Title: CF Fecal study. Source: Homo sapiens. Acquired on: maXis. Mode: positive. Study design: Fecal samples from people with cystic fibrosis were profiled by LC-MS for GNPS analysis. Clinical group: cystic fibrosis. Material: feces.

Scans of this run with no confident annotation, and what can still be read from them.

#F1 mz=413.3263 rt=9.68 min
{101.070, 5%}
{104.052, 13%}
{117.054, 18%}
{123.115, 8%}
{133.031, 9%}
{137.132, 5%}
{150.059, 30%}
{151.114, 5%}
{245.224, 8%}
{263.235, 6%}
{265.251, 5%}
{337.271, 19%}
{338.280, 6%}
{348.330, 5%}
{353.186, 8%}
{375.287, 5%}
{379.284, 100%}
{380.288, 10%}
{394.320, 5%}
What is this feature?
Tentative composition C24H45O5+.
Assigned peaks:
- 117.054: C5H9O3+
- 137.132: C10H17+
- 265.251: C18H33O+
- 337.271: C21H37O3+ loss of C3H8O2
- 379.284: C23H39O4+ loss of CH6O

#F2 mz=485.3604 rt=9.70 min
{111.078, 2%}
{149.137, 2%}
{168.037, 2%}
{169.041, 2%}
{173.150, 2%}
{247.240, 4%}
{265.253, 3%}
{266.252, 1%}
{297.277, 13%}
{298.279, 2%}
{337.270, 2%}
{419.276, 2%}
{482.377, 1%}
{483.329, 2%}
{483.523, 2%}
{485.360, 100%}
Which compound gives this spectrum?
Likely formula C29H50O4 ([M+Na]+, ion C29H50NaO4+). Class: Prenol lipids. This ion alone may not settle the call.
Assigned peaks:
- 111.078: C5H12NaO+
- 265.253: C18H33O+
- 297.277: C19H37O2+
- 337.270: C19H38NaO3+
- 485.360: C29H50NaO4+ (precursor)

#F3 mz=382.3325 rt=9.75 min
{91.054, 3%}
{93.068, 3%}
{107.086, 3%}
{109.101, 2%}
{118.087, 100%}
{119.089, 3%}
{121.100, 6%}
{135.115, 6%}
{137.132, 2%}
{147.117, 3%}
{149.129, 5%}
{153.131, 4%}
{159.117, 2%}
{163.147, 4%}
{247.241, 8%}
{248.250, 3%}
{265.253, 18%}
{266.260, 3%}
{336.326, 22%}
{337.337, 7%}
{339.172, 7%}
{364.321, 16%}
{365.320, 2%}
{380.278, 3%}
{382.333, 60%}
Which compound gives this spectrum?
Tentatively the lipid FA 18:1 amide of norvaline (C23H43NO3, [M+H]+).
Assigned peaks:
- 118.087: C5H12NO2+
- 247.241: C18H31+
- 265.253: C18H33O+
- 336.326: C22H42NO+ loss of CH2O2
- 364.321: C23H42NO2+ loss of H2O
- 382.333: C23H44NO3+ (precursor)

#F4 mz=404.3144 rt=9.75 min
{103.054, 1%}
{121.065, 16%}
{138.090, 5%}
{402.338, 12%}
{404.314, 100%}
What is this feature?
Tentative composition C25H42NO3+. A better scan would help confirm this.
Ranked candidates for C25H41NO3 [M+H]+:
- Phe-C16:0, CCCCCCCCCCCCCCCC(=O)NC(Cc1ccccc1)C(=O)O, p=38%
- PABA-C18:0, CCCCCCCCCCCCCCCCCC(=O)Nc1ccc(C(=O)O)cc1, p=8%
- other, p=54%
Assigned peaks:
- 103.054: C8H7+
- 121.065: C8H9O+
- 138.090: C8H12NO+
- 404.314: C25H42NO3+ (precursor)

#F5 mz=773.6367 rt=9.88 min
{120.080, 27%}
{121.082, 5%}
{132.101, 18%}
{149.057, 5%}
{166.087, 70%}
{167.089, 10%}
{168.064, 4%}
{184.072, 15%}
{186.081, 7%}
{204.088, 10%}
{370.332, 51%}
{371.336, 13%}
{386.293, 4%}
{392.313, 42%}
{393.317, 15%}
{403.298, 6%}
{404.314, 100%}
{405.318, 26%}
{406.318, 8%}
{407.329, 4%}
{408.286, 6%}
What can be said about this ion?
Low-mass fragments fit 166.087 C9H12NO2+, 120.080 C8H10N+.

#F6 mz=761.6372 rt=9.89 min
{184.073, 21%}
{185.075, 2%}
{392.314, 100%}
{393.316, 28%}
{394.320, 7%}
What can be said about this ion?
Tentative composition C44H86N2NaO6+.

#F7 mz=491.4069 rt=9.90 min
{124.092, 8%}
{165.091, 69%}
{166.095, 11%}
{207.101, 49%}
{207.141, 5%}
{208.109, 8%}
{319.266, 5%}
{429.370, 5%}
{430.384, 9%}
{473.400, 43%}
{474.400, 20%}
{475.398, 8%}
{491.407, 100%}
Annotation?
Tentative composition C31H55O4+.
Assigned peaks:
- 165.091: C10H13O2+
- 207.101: C12H15O3+
- 208.109: C12H16O3+•
- 429.370: C29H49O2+ loss of C2H6O2
- 473.400: C31H53O3+ loss of H2O
- 491.407: C31H55O4+ (precursor)

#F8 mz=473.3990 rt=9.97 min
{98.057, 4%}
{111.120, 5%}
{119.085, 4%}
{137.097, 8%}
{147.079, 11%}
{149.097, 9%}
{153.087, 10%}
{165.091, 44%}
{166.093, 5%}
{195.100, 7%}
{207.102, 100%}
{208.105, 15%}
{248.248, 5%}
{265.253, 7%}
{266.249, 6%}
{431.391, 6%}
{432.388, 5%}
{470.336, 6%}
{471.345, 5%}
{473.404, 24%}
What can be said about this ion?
Tentative composition C31H53O3+. This ion alone may not settle the call.
Assigned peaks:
- 119.085: C9H11+
- 147.079: C10H11O+
- 165.091: C10H13O2+
- 195.100: C11H15O3+
- 207.102: C12H15O3+
- 265.253: C18H33O+
- 473.404: C31H53O3+ (precursor)

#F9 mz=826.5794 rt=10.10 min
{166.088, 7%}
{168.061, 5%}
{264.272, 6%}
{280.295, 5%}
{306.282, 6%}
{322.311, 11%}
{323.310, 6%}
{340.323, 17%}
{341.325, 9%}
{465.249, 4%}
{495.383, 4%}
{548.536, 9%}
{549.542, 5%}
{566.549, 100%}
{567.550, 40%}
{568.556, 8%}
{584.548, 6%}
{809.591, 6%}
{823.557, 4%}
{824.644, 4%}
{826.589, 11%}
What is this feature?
Likely the lipid PI-Cer 36:0;O3 (C42H84NO12P, [M+H]+).
Assigned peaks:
- 322.311: C21H40NO+
- 548.536: C36H70NO2+
- 566.549: C36H72NO3+

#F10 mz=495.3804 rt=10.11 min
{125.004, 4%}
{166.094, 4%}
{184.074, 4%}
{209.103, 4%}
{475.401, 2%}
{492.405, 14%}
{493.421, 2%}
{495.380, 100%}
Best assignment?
Composition C31H52NaO3+; not identified further. This ion alone may not settle the call.

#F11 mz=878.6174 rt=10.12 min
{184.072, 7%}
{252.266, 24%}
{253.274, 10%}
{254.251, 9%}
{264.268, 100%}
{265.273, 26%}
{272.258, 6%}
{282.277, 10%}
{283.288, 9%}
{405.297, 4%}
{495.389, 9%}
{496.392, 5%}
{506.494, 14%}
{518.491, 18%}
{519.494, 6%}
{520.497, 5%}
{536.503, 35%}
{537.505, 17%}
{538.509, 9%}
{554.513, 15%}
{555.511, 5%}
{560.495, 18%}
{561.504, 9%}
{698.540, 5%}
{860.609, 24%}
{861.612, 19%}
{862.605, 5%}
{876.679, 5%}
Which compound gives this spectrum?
Tentatively the lipid Hex2Cer 34:1;O3 (C46H87NO14, [M+H]+).
Assigned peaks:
- 264.268: C18H34N+
- 272.258: C16H34NO2+
- 282.277: C18H36NO+
- 405.297: C25H41O4+
- 495.389: C26H55O8+
- 506.494: C33H64NO2+
- 518.491: C34H64NO2+
- 536.503: C34H66NO3+
- 554.513: C34H68NO4+
- 698.540: C36H76NO11+
- 860.609: C46H86NO13+ loss of H2O
- 861.612: C46H87NO13+•

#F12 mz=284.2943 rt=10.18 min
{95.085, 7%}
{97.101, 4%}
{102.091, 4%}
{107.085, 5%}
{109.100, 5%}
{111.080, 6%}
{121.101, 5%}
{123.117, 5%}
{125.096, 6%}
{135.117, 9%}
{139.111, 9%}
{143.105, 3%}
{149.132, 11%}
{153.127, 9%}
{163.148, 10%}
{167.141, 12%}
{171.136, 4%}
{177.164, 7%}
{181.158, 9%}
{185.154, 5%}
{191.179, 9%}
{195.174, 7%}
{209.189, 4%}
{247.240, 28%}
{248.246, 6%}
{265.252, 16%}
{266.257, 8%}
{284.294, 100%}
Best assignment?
Likely formula C18H37NO ([M+H]+, ion C18H38NO+).

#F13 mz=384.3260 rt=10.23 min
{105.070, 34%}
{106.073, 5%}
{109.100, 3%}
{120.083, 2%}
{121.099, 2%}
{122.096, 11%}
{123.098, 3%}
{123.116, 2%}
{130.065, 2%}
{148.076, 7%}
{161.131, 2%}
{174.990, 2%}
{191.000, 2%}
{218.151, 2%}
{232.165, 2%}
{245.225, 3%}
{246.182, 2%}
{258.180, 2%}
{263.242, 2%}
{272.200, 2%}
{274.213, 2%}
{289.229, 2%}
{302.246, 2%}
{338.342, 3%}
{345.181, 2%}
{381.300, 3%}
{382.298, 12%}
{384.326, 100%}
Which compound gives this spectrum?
Likely the lipid FA 18:2 amide of phenethylamine (C26H41NO, [M+H]+).
Assigned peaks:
- 105.070: C8H9+
- 109.100: C8H13+
- 122.096: C8H12N+
- 123.116: C9H15+
- 130.065: C9H8N+
- 148.076: C9H10NO+
- 245.225: C18H29+
- 272.200: C18H26NO+
- 302.246: C20H32NO+ loss of C6H10
- 384.326: C26H42NO+ (precursor)

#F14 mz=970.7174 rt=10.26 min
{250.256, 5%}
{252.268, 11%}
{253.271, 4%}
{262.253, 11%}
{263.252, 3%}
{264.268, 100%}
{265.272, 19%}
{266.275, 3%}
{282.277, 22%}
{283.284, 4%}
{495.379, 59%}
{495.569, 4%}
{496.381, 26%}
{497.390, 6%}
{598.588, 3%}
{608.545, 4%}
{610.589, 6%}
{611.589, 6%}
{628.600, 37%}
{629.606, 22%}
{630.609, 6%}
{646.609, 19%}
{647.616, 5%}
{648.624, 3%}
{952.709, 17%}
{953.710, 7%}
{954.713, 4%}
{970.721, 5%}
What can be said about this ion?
Likely formula C54H99NO13 ([M+H]+, ion C54H100NO13+). Class: Sphingolipids.
Assigned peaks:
- 252.268: C17H34N+
- 262.253: C18H32N+
- 264.268: C18H34N+
- 282.277: C18H36NO+
- 610.589: C42H76NO+
- 628.600: C42H78NO2+
- 629.606: C39H81O5+
- 646.609: C42H80NO3+
- 952.709: C54H98NO12+ loss of H2O
- 970.721: C54H100NO13+ (precursor)

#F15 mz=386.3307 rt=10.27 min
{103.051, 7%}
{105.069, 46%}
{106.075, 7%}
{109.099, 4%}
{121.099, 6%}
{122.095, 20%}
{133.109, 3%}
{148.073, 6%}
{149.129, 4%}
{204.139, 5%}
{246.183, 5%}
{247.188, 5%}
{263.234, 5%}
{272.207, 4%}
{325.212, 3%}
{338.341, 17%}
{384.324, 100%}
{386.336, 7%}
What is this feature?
Low-mass fragments fit 122.095 C8H12N+, 105.069 C8H9+.

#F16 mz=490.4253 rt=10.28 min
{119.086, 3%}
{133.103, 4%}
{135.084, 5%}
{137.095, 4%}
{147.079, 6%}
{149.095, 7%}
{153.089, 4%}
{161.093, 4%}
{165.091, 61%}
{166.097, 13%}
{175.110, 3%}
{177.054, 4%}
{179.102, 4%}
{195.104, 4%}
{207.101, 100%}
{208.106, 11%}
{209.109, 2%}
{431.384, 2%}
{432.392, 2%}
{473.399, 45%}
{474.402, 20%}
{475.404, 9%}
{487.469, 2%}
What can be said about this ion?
[M+NH4]+ of C31H52O3; probably alpha-TOCHOPHERYL ACETATE, CC(=O)Oc1c(C)c(C)c2c(c1C)CCC(C)(CCCC(C)CCCC(C)CCCC(C)C)O2 or a near isomer.
Ranked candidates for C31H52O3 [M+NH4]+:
- alpha-TOCHOPHERYL ACETATE, CC(=O)Oc1c(C)c(C)c2c(c1C)CCC(C)(CCCC(C)CCCC(C)CCCC(C)C)O2, p=78%
- other, p=22%
Assigned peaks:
- 147.079: C10H11O+
- 149.095: C10H13O+
- 165.091: C10H13O2+
- 177.054: C10H9O3+
- 207.101: C12H15O3+
- 473.399: C31H53O3+ loss of NH3

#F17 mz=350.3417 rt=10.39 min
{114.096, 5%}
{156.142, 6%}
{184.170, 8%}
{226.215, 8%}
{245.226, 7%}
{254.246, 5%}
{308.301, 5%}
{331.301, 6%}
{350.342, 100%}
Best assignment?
Tentatively amylamine-C18:2, CCCCCC=CCC=CCCCCCCCC(=O)NCCCCC or a related isomer (C23H43NO, [M+H]+).

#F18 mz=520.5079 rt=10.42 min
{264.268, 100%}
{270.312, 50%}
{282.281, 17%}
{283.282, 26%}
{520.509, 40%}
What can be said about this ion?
Tentative composition C34H66NO2+.
Assigned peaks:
- 264.268: C18H34N+
- 520.509: C34H66NO2+ (precursor)

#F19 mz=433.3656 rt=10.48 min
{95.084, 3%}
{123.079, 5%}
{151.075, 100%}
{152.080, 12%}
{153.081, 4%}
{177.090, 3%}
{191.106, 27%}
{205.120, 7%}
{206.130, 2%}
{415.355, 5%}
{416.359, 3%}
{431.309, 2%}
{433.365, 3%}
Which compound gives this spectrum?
Tentative formulas, best first: C28H49O3+ 0.72; C23H49N2O5+ 0.09. If C28H49O3+: fragments: 415.355 C28H47O2+, 191.106 C12H15O2+, 151.075 C9H11O2+.
